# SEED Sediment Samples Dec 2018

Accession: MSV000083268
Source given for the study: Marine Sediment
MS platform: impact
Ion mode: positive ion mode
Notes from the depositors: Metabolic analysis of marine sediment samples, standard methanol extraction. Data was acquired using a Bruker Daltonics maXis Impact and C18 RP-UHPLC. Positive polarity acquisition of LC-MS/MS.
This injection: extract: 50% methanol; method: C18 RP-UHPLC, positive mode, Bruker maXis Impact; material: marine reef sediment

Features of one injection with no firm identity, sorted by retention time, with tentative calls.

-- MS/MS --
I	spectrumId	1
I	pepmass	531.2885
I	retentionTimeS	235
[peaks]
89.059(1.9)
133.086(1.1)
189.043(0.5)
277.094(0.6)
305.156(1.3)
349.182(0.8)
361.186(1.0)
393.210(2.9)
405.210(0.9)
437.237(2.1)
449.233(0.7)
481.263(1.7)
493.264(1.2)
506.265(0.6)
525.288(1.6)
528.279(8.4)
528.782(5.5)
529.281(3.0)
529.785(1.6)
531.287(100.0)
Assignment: Fragments with one fitting formula: 133.086 C6H13O3+, 89.059 C4H9O2+.

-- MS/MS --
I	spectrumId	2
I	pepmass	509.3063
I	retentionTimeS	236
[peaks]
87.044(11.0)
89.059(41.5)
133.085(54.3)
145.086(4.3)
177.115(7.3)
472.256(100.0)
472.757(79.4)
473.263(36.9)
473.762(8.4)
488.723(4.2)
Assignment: Fragments with one fitting formula: 133.085 C6H13O3+, 89.059 C4H9O2+, 87.044 C4H7O2+.

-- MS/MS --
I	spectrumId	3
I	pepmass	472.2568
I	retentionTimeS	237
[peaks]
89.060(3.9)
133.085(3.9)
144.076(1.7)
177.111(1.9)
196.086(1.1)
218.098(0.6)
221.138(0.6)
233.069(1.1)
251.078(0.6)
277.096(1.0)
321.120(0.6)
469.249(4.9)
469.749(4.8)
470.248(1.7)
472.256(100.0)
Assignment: Fragments with one fitting formula: 144.076 C5H10N3O2+, 89.060 C4H9O2+.

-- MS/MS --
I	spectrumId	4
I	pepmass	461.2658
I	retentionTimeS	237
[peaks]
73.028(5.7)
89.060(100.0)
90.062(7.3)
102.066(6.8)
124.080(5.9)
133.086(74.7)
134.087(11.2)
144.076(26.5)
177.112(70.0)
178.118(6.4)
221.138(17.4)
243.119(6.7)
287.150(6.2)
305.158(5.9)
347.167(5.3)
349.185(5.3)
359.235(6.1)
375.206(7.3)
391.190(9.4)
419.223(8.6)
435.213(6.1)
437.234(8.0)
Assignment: Fragments with one fitting formula: 144.076 C5H10N3O2+, 133.086 C6H13O3+, 102.066 C3H8N3O+, 89.060 C4H9O2+, 73.028 C3H5O2+.

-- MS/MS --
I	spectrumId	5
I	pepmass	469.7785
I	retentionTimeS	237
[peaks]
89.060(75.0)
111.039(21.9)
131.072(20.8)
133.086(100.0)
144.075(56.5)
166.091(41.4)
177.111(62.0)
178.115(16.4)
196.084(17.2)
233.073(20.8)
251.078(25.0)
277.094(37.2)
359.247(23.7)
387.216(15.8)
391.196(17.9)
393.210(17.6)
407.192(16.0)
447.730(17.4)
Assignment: Fragments with one fitting formula: 133.086 C6H13O3+, 89.060 C4H9O2+.

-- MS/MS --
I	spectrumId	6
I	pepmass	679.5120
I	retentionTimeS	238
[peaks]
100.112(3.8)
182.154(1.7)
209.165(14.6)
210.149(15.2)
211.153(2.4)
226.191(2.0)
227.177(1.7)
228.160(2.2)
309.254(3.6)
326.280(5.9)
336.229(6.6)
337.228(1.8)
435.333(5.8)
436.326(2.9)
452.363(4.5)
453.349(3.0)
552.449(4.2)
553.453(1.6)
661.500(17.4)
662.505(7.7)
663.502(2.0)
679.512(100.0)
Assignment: [M+H]+ of C36H66N6O6; best candidate, uncertain: O=C1CCCCC(=O)NCCCCCCNC(=O)CCCCC(=O)NCCCCCCNC(=O)CCCCC(=O)NCCCCCCN1.
Chance of each structure for C36H66N6O6 [M+H]+: O=C1CCCCC(=O)NCCCCCCNC(=O)CCCCC(=O)NCCCCCCNC(=O)CCCCC(=O)NCCCCCCN1 60% | other 40%
Assigned peaks: 100.112: C6H14N+ | 182.154: C11H20NO+ | 209.165: C12H21N2O+ | 210.149: C12H20NO2+ | 226.191: C12H24N3O+ | 309.254: C18H33N2O2+ | 326.280: C18H36N3O2+ | 336.229: C18H30N3O3+ | 435.333: C24H43N4O3+ | 436.326: C23H42N5O3+ | 452.363: C31H48O2+• | 552.449: C30H58N5O4+ | 661.500: C36H65N6O5+ loss of H2O | 679.512: C36H67N6O6+ precursor

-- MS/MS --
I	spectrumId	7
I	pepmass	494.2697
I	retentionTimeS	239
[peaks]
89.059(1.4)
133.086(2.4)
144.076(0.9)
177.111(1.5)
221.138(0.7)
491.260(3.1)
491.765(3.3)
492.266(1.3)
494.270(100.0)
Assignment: Fragments with one fitting formula: 133.086 C6H13O3+, 89.059 C4H9O2+.

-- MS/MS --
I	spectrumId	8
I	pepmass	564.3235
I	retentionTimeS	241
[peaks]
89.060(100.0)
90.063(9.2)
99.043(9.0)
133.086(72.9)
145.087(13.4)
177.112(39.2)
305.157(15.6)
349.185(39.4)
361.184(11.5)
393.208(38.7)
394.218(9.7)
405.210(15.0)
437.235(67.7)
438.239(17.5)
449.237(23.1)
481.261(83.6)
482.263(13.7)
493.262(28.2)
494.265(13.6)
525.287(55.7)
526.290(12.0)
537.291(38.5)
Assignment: Best ion formula, uncertain: C23H50NO14+. This spectrum alone may not be enough to confirm it.
